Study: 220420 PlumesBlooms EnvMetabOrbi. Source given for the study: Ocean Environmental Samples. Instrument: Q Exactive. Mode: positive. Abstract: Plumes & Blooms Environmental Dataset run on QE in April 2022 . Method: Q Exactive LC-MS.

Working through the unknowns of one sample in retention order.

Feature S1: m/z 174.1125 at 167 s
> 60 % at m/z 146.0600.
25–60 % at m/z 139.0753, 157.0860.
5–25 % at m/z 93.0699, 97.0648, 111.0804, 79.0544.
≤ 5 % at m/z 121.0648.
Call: C8H16NO3+; most likely C8H12O3 as [M+NH4]+. No structure assigned. (p = 0.95).
Peaks:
  157.0860: C8H13O3+
  139.0753: C8H11O2+
  121.0648: C8H9O+
  111.0804: C7H11O+
  97.0648: C6H9O+
  93.0699: C7H9+
  79.0544: C6H7+

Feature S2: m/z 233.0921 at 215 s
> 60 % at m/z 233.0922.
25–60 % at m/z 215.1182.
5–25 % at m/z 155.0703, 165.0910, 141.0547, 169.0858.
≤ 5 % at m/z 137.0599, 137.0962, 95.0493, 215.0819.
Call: Tentative composition C12H13N2O3+. (p = 0.54).
Peaks:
  233.0922: C12H13N2O3+ precursor
  215.0819: C12H11N2O2+
  165.0910: C10H13O2+
  155.0703: C8H11O3+
  141.0547: C7H9O3+
  137.0962: C9H13O+
  137.0599: C8H9O2+
  95.0493: C6H7O+

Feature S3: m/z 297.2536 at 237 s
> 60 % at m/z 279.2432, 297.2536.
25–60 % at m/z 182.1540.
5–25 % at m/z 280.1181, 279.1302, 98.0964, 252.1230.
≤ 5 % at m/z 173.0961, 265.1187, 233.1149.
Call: Tentative composition C17H33N2O2+. (p = 0.72).
Peaks:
  297.2536: C17H33N2O2+ precursor
  279.2432: C17H31N2O+
  182.1540: C11H20NO+
  98.0964: C6H12N+
